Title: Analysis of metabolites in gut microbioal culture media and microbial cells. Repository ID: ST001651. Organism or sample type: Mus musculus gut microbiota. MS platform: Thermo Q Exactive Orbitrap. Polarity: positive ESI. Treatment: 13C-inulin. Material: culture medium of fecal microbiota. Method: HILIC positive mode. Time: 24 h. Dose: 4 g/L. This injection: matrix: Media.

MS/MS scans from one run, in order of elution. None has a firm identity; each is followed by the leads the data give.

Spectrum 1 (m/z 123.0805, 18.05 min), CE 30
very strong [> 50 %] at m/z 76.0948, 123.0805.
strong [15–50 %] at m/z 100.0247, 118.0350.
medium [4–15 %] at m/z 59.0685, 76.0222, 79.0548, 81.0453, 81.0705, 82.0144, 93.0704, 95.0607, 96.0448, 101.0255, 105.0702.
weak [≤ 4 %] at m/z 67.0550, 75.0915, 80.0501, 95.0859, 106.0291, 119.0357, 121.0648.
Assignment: Ion formula probably C8H11O+. The spectrum may be mixed.

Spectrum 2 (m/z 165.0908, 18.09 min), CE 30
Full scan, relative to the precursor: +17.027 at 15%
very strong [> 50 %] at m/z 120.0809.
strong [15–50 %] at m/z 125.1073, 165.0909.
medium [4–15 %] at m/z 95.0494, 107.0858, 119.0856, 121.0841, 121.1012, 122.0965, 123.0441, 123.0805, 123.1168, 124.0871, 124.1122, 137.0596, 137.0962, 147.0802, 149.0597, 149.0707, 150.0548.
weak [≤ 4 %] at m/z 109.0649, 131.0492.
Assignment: Small ions: 137.0962 C9H13O+, 123.0805 C8H11O+, 123.0441 C7H7O2+, 121.1012 C9H13+, 120.0809 C8H10N+, 119.0856 C9H11+, 107.0858 C8H11+, 95.0494 C6H7O+. Commonly read as 120.0809 (phenylalanine immonium), though other structures fit.

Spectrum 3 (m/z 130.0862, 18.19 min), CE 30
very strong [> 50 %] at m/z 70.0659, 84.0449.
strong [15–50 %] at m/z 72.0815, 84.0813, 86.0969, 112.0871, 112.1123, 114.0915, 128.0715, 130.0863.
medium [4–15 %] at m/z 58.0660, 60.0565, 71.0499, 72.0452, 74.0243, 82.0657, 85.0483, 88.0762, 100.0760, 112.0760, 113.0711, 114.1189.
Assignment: Likely formula C6H11NO2 ([M+H]+, ion C6H12NO2+). The spectrum may be mixed.
Peaks:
  m/z 130.0863 C6H12NO2+ (precursor)
  m/z 112.0760 C6H10NO+ loss of H2O
  m/z 100.0760 C5H10NO+ loss of CH2O
  m/z 88.0762 C4H10NO+ loss of C2H2O
  m/z 86.0969 C5H12N+ loss of CO2
  m/z 84.0813 C5H10N+ loss of CH2O2
  m/z 84.0449 C4H6NO+ loss of C2H6O
  m/z 82.0657 C5H8N+ loss of CH4O2
  m/z 74.0243 C2H4NO2+ loss of C4H8
  m/z 72.0815 C4H10N+ loss of C2H2O2
  m/z 72.0452 C3H6NO+ loss of C3H6O
  m/z 71.0499 C4H7O+ loss of C2H5NO
  m/z 70.0659 C4H8N+ loss of C2H4O2
  m/z 58.0660 C3H8N+ loss of C3H4O2

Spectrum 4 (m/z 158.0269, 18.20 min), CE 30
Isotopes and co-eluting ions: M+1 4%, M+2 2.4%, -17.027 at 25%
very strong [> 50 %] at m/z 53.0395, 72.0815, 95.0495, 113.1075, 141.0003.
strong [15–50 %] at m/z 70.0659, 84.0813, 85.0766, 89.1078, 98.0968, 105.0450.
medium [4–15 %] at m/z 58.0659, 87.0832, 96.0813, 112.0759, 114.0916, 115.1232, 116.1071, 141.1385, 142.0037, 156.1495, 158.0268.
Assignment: Tentatively Benzenesulfonamide, NS(=O)(=O)c1ccccc1 (C6H7NO2S, [M+H]+).

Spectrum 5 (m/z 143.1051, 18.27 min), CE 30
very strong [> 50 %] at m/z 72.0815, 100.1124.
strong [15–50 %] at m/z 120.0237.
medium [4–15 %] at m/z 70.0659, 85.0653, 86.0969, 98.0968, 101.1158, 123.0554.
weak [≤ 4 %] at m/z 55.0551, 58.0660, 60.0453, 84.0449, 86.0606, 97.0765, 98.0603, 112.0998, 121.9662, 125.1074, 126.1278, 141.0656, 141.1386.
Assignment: Small ions: 98.0968 C6H12N+, 86.0969 C5H12N+, 85.0653 C5H9O+, 72.0815 C4H10N+. The spectrum may be mixed.

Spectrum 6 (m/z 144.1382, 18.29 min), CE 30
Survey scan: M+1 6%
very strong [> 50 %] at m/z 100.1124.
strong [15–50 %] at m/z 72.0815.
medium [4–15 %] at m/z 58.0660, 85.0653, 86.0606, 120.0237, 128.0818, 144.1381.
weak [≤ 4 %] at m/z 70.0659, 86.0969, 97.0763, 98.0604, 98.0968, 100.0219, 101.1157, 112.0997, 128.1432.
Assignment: Likely formula C8H17NO ([M+H]+, ion C8H18NO+).
Peaks:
  m/z 144.1381 C8H18NO+ (precursor)
  m/z 100.1124 C6H14N+ loss of C2H4O
  m/z 86.0606 C4H8NO+ loss of C4H10
  m/z 85.0653 C5H9O+ loss of C3H9N
  m/z 72.0815 C4H10N+ loss of C4H8O
  m/z 58.0660 C3H8N+ loss of C5H10O
Candidates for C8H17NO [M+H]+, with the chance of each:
  3-(diethylamino)butan-2-one, CCN(CC)C(C)C(C)=O 0.12
  2-ethenoxy-N,N-diethylethanamine, C=COCCN(CC)CC 0.03
  not listed 0.85

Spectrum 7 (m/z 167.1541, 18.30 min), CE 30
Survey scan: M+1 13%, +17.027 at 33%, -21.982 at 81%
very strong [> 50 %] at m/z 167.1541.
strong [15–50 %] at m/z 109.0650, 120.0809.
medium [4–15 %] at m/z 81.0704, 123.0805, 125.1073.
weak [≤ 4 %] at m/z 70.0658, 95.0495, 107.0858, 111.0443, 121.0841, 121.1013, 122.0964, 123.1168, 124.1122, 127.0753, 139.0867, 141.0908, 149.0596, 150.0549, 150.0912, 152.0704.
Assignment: The ion is C10H19N2+. Another ion of the same compound would help confirm this.

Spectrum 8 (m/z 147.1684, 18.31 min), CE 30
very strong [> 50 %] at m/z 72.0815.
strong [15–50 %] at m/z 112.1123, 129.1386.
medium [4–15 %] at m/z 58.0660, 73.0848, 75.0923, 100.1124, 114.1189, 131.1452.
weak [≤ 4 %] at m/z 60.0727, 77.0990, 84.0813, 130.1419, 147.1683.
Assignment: Likely spermidine, NCCCCNCCCN (C7H19N3, [M+H]+). Class: Organonitrogen compounds. What was isolated is the M+1 isotope of that ion.

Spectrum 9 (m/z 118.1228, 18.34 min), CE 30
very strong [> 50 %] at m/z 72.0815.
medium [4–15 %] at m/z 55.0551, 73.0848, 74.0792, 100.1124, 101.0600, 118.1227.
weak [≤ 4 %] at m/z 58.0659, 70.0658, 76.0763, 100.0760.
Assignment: Tentatively N,N-Diethylethanolamine, CCN(CC)CCO (C6H15NO, [M+H]+). Class: Organonitrogen compounds. The spectrum may be mixed.
Peaks:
  m/z 118.1227 C6H16NO+ (precursor)
  m/z 100.1124 C6H14N+ loss of H2O
  m/z 72.0815 C4H10N+ loss of C2H6O
  m/z 55.0551 C4H7+ loss of C2H9NO
Candidates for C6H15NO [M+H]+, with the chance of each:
  N,N-Diethylethanolamine, CCN(CC)CCO 0.62
  not listed 0.38

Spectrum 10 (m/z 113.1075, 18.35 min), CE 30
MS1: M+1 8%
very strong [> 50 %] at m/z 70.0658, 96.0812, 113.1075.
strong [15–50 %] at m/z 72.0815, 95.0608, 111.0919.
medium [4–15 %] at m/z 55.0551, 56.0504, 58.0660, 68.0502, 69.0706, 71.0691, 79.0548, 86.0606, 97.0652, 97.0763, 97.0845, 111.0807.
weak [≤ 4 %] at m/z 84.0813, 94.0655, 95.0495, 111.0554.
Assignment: Likely formula C6H12N2 ([M+H]+, ion C6H13N2+).
Peaks:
  m/z 113.1075 C6H13N2+ (precursor)
  m/z 97.0763 C5H9N2+ loss of CH4
  m/z 96.0812 C6H10N+ loss of NH3
  m/z 72.0815 C4H10N+ loss of C2H3N
  m/z 70.0658 C4H8N+ loss of C2H5N
  m/z 69.0706 C5H9+ loss of CH4N2
  m/z 68.0502 C4H6N+ loss of C2H7N
  m/z 58.0660 C3H8N+ loss of C3H5N
  m/z 56.0504 C3H6N+ loss of C3H7N
  m/z 55.0551 C4H7+ loss of C2H6N2

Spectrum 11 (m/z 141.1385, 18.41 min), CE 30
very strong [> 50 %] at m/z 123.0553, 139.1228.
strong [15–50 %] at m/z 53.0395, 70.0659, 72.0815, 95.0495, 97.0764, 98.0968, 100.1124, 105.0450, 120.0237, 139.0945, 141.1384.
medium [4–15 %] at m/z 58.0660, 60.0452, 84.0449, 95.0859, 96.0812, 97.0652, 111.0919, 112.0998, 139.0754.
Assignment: Likely formula C8H16N2 ([M+H]+, ion C8H17N2+). The spectrum may be mixed.

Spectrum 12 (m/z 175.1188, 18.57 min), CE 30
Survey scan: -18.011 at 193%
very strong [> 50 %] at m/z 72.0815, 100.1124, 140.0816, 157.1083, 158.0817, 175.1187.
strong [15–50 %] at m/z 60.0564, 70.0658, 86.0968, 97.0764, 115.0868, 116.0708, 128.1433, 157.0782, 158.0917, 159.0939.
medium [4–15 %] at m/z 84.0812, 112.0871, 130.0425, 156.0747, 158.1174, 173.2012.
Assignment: Likely formula C6H14N4O2 ([M+H]+, ion C6H15N4O2+).
Peaks:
  m/z 175.1187 C6H15N4O2+ (precursor)
  m/z 158.0917 C6H12N3O2+ loss of NH3
  m/z 157.1083 C6H13N4O+ loss of H2O
  m/z 140.0816 C6H10N3O+ loss of H2O + NH3
  m/z 116.0708 C5H10NO2+ loss of CH5N3
  m/z 115.0868 C5H11N2O+ loss of CH4N2O
  m/z 112.0871 C5H10N3+ loss of CH5NO2
  m/z 97.0764 C5H9N2+ loss of CH6N2O2
  m/z 86.0968 C5H12N+ loss of CH3N3O2
  m/z 84.0812 C5H10N+ loss of CH5N3O2
  m/z 72.0815 C4H10N+
  m/z 70.0658 C4H8N+
Candidates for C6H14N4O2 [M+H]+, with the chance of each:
  Arginine, NC(N)=NCCCC(N)C(=O)O 0.24
  not listed 0.76

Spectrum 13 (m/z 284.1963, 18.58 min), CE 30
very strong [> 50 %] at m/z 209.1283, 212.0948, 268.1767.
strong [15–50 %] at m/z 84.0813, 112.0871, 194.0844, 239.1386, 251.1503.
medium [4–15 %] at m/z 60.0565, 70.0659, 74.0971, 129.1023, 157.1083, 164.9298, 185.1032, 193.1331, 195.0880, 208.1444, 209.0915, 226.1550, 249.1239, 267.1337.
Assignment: Precursor loses C2H7N to 239.1386. Small ions: 112.0871 C5H10N3+, 84.0813 C5H10N+. Commonly read as 84.0813 (lysine or pipecolate immonium), though other structures fit.

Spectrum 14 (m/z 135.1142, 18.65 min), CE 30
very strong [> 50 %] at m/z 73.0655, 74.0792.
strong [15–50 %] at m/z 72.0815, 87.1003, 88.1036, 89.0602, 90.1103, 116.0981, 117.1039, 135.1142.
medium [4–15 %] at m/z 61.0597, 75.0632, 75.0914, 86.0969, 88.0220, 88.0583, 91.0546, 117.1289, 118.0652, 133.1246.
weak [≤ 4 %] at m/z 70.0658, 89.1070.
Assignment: Precursor loses H2O to 117.1039. Small ions: 89.0602 C4H9O2+, 86.0969 C5H12N+, 75.0914 C3H11N2+, 73.0655 C4H9O+, 72.0815 C4H10N+. Commonly read as 89.0602 (polyethylene glycol unit), though other structures fit. The spectrum may be mixed.

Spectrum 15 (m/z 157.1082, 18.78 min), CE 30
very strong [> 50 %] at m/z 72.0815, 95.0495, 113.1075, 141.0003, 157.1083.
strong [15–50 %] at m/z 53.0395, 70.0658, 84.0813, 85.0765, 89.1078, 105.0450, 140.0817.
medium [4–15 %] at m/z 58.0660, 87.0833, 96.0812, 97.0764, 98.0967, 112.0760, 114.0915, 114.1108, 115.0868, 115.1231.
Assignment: The ion is C6H13N4O+. Another ion of the same compound would help confirm this.

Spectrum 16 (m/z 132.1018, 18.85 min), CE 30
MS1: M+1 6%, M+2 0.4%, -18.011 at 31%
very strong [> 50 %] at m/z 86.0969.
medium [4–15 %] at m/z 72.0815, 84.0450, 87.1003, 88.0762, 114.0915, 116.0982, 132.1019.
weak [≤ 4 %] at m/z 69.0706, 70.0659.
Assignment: [M+H]+ of C6H13NO2; a weak lead is Leucine, CC(C)CC(N)C(=O)O or something close to it. Class: Carboxylic acids and derivatives.
Peaks:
  m/z 132.1019 C6H14NO2+ (precursor)
  m/z 114.0915 C6H12NO+ loss of H2O
  m/z 88.0762 C4H10NO+ loss of C2H4O
  m/z 86.0969 C5H12N+ loss of CH2O2
  m/z 84.0450 C4H6NO+ loss of C2H8O
  m/z 72.0815 C4H10N+ loss of C2H4O2
Candidates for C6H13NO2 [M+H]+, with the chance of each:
  Leucine, CC(C)CC(N)C(=O)O 0.39
  Isoleucine, CCC(C)C(N)C(=O)O 0.09
  not listed 0.52

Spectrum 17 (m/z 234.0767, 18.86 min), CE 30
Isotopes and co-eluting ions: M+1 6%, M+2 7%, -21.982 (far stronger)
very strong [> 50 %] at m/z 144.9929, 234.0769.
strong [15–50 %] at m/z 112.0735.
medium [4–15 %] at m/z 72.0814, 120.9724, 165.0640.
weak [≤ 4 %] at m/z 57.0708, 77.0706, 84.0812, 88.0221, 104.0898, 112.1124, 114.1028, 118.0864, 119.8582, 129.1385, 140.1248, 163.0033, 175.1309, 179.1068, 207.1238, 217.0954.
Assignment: Likely formula C7H17NO4S ([M+Na]+, ion C7H17NNaO4S+). Class: Organic sulfonic acids and derivatives.
Peaks:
  m/z 234.0769 C7H17NNaO4S+ (precursor)
  m/z 144.9929 C3H6NaO3S+ loss of C4H11NO
  m/z 112.0735 C4H11NNaO+
  m/z 72.0814 C4H10N+
Candidates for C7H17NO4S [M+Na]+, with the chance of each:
  C[N+](C)(CCO)CCCS(=O)(=O)[O-] 0.48
  not listed 0.52

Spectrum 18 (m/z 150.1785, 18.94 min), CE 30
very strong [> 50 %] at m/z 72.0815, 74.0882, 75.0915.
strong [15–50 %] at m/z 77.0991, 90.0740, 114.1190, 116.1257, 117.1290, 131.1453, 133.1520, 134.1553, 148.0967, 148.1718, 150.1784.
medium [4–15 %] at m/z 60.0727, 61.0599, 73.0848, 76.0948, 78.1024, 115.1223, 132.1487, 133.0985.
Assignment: Precursor loses NH3 to 133.1520.

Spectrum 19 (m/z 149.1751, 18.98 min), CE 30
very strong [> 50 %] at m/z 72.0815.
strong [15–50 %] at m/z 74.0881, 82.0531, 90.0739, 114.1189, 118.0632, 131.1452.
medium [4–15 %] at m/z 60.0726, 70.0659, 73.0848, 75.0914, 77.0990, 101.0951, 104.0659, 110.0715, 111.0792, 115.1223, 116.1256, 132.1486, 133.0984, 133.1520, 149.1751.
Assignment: Unknown.

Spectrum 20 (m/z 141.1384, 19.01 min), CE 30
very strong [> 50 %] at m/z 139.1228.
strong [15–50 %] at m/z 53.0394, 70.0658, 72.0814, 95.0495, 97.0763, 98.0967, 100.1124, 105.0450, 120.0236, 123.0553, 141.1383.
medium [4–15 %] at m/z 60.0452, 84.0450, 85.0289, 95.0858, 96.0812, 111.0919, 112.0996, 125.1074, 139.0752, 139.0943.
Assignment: Likely formula C8H16N2 ([M+H]+, ion C8H17N2+). The spectrum may be mixed.

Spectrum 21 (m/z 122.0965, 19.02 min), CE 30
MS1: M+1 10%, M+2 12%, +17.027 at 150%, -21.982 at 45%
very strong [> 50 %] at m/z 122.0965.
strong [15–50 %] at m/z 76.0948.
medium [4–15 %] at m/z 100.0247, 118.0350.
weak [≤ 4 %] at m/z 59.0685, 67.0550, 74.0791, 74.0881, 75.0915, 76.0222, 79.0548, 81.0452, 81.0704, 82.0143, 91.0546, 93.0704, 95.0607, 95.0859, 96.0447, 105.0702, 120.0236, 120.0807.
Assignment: Ion formula probably C8H12N+. Another ion of the same compound would help confirm this.

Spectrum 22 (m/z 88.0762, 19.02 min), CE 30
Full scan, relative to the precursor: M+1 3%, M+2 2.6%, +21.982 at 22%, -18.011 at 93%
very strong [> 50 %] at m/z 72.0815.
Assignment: The ion is C4H10NO+.
